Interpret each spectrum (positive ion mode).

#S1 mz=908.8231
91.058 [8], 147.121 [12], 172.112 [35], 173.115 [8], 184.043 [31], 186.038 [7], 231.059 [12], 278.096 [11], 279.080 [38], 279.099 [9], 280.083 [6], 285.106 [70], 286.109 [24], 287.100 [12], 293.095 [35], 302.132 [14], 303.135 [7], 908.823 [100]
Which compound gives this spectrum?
Low-mass fragments fit 172.112 C12H14N+. Formula: undetermined. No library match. RT = 8.3 min

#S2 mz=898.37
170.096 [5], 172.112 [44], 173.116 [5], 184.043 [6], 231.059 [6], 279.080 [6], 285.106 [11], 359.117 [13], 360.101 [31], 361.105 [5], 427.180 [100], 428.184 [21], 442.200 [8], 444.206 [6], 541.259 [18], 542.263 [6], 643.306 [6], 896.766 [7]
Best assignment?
Low-mass fragments fit 172.112 C12H14N+, 170.096 C12H12N+. Formula: undetermined. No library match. RT = 8.4 min

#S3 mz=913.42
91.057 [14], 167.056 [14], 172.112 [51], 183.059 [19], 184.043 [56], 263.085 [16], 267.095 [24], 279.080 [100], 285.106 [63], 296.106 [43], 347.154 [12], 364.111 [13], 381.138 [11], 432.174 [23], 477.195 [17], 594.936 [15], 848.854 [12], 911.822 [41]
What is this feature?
Low-mass fragments fit 172.112 C12H14N+. Formula: undetermined. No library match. RT = 8.6 min

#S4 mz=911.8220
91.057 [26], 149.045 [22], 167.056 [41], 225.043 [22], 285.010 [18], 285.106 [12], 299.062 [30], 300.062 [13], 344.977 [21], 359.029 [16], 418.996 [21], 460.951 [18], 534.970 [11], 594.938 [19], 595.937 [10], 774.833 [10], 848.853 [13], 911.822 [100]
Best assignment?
Reads as siloxane background ion. RT = 8.8 min

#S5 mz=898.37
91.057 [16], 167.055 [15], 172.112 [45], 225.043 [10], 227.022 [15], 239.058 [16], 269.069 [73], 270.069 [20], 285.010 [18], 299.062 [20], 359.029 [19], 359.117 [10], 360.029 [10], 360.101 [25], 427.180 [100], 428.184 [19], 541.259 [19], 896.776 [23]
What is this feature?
Low-mass fragments fit 172.112 C12H14N+. Formula: undetermined. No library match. RT = 9.1 min

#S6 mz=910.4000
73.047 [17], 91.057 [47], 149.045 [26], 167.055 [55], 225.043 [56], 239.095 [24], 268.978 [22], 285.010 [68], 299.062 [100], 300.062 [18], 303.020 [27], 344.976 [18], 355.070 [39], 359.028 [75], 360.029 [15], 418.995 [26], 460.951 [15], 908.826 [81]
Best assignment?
Reads as siloxane background ion. RT = 9.1 min

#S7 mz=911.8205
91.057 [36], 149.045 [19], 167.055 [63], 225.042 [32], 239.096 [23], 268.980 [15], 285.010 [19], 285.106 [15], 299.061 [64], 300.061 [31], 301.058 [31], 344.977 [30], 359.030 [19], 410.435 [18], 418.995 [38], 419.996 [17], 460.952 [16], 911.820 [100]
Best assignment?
Reads as siloxane background ion. RT = 9.4 min

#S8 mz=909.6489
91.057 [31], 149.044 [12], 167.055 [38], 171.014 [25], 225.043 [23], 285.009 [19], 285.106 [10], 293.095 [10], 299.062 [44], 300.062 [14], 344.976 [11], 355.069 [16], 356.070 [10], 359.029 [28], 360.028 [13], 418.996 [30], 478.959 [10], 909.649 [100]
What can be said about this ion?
Low-mass fragments fit 149.044 C5H9O5+. Formula: undetermined. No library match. RT = 9.4 min

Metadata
Organism: Cyanobacteria
Mass spectrometer: LTQ Orbitrap Elite
Preparation in this study: LTQ Orbitrap Elite, high-resolution Orbitrap readout; targeted and DDA MS2 and MS3 with HCD and CID fragmentation.
Sample: method: targeted MS2; run type: standard; material: toronamide
Project: Toronamide high-resolution MS2 and MS3
Tags: Toronamide, MS3, Fragmentation Trees
Repository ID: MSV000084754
